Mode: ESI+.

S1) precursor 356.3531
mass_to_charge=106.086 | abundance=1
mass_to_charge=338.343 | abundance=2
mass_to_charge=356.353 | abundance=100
Best ion formula, uncertain: C22H46NO2+. A better scan would help confirm this. RT 529 s.
Peaks: m/z 106.086 C4H12NO2+; m/z 338.343 C22H44NO+ (H2O lost); m/z 356.353 precursor

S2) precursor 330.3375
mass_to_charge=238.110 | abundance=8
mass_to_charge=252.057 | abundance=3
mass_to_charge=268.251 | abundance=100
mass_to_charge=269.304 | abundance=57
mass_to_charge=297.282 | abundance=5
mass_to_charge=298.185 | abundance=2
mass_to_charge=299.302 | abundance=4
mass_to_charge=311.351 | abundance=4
Best ion formula, uncertain: C20H44NO2+. Much of the strong signal is not assigned to this ion. RT 533 s.

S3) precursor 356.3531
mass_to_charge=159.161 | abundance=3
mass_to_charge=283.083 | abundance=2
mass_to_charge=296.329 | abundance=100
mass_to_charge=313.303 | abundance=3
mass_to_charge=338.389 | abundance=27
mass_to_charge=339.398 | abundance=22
Best ion formula, uncertain: C22H46NO2+. RT 539 s.

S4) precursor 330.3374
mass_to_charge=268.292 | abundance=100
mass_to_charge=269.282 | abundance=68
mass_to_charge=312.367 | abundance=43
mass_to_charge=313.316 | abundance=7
Best ion formula, uncertain: C20H44NO2+. Much of the strong signal is not assigned to this ion. RT 543 s.

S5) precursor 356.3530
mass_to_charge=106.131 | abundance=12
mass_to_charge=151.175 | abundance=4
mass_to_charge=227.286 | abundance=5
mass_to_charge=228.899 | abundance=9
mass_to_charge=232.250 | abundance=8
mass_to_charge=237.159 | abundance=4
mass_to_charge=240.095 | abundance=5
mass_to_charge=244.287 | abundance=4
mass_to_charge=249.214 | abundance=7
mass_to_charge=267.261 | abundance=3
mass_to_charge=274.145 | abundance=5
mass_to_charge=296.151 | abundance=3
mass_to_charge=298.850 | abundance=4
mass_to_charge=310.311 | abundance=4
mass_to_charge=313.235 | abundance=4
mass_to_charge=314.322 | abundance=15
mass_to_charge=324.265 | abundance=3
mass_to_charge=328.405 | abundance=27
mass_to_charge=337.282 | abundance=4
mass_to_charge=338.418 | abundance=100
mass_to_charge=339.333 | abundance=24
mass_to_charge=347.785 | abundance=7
Best ion formula, uncertain: C22H46NO2+. Much of the strong signal is not assigned to this ion. RT 543 s.

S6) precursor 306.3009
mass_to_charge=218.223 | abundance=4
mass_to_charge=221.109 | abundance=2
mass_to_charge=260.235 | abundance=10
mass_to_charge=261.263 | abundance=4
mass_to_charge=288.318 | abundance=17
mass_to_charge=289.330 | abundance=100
Best ion formula, uncertain: C17H40NO3+. This ion alone may not settle the call. Much of the strong signal is not assigned to this ion. RT 547 s.

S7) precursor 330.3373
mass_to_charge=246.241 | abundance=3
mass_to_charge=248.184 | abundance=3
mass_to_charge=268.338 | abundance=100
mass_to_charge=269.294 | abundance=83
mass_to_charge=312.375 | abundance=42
Best ion formula, uncertain: C20H44NO2+. A better scan would help confirm this. Much of the strong signal is not assigned to this ion. RT 552 s.

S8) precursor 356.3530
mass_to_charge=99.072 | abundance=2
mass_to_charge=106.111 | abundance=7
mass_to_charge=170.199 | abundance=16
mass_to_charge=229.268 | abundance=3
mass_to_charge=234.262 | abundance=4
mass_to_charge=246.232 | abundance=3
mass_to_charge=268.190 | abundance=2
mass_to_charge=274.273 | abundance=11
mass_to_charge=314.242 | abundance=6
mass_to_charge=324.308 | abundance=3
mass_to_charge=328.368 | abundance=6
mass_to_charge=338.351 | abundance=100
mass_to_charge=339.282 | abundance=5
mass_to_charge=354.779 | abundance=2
The ion is C22H46NO2+. Much of the strong signal is not assigned to this ion. RT 552 s.

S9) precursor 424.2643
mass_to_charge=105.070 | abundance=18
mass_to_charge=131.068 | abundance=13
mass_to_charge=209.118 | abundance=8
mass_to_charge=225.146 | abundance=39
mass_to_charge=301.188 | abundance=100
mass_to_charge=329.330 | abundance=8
The ion is C30H34NO+. A better scan would help confirm this. Much of the strong signal is not assigned to this ion. RT 556 s.

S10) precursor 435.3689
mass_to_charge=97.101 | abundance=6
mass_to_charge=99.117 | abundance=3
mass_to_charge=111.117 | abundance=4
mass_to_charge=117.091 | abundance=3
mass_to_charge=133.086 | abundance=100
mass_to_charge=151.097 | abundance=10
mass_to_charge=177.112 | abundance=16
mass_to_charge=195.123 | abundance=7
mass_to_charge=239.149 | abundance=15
Tentatively CCCCCCCCCCCCCCOCCOCCOCCOCCOCCO or a related isomer (C24H50O6, [M+H]+). RT 556 s.
Peaks: m/z 97.101 C7H13+; m/z 111.117 C8H15+; m/z 151.097 C6H15O4+; m/z 195.123 C8H19O5+; m/z 239.149 C10H23O6+ (C14H28 lost)
Structure candidates for C24H50O6 [M+H]+, most likely first: CCCCCCCCCCCCCCOCCOCCOCCOCCOCCO: 0.54; not listed: 0.46

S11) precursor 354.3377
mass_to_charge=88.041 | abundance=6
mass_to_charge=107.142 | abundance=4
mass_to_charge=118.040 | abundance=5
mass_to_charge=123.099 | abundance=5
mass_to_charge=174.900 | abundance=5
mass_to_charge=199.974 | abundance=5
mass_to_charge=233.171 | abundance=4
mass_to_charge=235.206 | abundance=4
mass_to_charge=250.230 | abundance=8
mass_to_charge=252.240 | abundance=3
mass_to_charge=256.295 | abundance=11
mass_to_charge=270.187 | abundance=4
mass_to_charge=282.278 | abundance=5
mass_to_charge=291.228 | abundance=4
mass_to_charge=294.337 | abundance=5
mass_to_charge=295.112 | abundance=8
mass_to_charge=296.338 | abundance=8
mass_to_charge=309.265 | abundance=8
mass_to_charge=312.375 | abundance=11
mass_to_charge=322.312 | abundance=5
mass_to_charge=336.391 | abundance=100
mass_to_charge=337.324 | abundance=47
Best ion formula, uncertain: C22H44NO2+. Much of the strong signal is not assigned to this ion. RT 558 s.

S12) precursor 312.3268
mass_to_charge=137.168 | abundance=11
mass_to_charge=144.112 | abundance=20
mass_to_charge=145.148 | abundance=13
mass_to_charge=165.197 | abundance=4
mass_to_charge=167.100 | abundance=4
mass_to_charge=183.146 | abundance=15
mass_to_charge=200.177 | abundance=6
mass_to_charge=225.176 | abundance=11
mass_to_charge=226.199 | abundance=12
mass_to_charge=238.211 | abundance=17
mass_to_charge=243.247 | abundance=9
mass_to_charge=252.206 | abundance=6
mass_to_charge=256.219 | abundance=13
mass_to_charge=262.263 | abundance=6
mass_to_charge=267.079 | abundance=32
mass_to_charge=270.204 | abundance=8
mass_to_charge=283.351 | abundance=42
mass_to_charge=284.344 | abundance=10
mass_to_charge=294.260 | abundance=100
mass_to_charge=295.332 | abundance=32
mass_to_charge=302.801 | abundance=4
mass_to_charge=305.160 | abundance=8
Best ion formula, uncertain: C20H42NO+. A better scan would help confirm this. Much of the strong signal is not assigned to this ion. RT 560 s.

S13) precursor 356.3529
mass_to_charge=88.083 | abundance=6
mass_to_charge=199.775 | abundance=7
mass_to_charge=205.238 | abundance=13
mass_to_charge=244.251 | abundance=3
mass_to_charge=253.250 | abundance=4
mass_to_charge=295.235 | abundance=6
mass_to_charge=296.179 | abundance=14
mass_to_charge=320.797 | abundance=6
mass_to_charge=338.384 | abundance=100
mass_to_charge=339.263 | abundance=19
The ion is C22H46NO2+. Much of the strong signal is not assigned to this ion. RT 561 s.

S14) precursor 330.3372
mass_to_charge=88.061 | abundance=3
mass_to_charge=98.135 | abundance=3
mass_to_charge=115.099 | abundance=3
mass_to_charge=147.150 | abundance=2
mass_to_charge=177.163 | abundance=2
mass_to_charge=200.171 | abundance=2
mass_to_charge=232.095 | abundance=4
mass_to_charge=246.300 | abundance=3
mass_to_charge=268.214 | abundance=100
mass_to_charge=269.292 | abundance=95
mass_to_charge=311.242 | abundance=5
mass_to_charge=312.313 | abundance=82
Best ion formula, uncertain: C20H44NO2+. Much of the strong signal is not assigned to this ion. RT 561 s.

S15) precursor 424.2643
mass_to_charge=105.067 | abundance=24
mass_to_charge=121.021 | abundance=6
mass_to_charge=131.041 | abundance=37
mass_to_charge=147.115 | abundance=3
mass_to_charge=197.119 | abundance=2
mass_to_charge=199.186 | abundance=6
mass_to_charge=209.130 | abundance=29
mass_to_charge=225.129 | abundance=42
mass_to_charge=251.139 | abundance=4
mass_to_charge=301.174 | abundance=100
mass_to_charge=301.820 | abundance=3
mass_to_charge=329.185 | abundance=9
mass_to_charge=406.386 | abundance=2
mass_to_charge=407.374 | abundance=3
The ion is C30H34NO+. A better scan would help confirm this. Much of the strong signal is not assigned to this ion. RT 565 s.

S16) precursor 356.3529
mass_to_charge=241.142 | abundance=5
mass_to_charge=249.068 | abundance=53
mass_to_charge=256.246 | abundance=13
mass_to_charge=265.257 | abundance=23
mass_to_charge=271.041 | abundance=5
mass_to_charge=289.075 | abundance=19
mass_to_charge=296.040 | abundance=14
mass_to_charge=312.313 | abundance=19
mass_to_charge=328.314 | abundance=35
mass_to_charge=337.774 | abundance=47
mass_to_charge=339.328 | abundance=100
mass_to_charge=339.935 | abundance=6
The ion is C22H46NO2+. RT 570 s.

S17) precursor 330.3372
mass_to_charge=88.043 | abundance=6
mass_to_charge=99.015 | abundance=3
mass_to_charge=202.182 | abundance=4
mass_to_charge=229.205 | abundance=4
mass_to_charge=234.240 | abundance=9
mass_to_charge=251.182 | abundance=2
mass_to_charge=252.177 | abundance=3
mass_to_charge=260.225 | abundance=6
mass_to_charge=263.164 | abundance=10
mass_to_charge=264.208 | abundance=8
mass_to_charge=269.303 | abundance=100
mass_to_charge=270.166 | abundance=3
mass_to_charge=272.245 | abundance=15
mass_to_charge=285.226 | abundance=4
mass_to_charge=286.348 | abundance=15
The ion is C20H44NO2+. Much of the strong signal is not assigned to this ion. RT 571 s.

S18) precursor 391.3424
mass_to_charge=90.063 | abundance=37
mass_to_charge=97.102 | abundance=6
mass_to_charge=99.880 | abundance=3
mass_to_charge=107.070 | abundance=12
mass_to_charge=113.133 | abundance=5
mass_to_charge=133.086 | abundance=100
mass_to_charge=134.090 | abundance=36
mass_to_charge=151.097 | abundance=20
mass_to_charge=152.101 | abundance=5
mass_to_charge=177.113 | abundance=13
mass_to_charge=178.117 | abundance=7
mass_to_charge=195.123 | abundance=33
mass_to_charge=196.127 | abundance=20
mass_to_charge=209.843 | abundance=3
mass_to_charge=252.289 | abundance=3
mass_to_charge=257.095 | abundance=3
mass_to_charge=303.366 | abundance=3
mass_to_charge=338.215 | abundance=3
Tentatively 2-[2-[2-(2-tetradecoxyethoxy)ethoxy]ethoxy]ethanol, CCCCCCCCCCCCCCOCCOCCOCCOCCO or a related isomer (C22H46O5, [M+H]+). RT 571 s.
Peaks: m/z 97.102 C7H13+; m/z 107.070 C4H11O3+; m/z 113.133 C8H17+; m/z 151.097 C6H15O4+; m/z 195.123 C8H19O5+ (C14H28 lost)
Structure candidates for C22H46O5 [M+H]+, most likely first: 2-[2-[2-(2-tetradecoxyethoxy)ethoxy]ethoxy]ethanol, CCCCCCCCCCCCCCOCCOCCOCCOCCO: 0.53; not listed: 0.47

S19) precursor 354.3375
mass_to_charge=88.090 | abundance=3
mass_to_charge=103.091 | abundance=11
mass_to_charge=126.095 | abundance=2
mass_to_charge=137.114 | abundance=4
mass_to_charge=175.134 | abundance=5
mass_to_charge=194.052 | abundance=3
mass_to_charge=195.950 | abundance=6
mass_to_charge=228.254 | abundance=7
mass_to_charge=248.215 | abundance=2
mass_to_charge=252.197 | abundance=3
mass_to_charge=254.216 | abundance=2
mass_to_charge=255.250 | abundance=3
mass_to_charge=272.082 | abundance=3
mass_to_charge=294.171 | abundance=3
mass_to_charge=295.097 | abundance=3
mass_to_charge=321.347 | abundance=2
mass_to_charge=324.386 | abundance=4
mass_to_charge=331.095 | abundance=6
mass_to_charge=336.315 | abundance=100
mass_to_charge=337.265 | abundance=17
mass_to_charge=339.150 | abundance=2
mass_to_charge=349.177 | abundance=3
The ion is C22H44NO2+. A better scan would help confirm this. Much of the strong signal is not assigned to this ion. RT 576 s.

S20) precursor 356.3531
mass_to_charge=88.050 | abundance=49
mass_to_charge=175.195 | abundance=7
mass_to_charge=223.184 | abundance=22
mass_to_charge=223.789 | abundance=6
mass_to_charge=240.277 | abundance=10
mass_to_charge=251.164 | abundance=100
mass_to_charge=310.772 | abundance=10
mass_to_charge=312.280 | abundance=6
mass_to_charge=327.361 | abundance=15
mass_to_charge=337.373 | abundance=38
Best ion formula, uncertain: C22H46NO2+. Much of the strong signal is not assigned to this ion. RT 580 s.

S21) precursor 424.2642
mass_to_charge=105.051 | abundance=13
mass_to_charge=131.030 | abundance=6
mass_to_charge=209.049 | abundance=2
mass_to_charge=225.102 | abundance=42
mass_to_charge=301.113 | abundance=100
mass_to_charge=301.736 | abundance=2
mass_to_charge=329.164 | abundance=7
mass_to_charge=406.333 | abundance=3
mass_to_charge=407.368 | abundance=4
The ion is C30H34NO+. A better scan would help confirm this. Much of the strong signal is not assigned to this ion. RT 582 s.

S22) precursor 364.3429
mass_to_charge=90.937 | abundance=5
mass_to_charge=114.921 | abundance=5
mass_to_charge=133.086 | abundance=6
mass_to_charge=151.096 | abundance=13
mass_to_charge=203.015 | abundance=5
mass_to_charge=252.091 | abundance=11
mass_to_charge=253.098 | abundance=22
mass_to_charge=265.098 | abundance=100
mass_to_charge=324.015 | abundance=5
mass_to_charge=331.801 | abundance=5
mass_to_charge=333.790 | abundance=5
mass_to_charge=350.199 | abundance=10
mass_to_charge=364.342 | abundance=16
Best ion formula, uncertain: C20H46NO4+. This ion alone may not settle the call. RT 584 s.

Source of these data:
Sample origin: Homo sapiens
MS platform: LTQ Orbitrap Velos
Sample metadata: strain: HEK293T; material: cells; treatment: viral protein orf9b plasmid; time: 48 h
Project: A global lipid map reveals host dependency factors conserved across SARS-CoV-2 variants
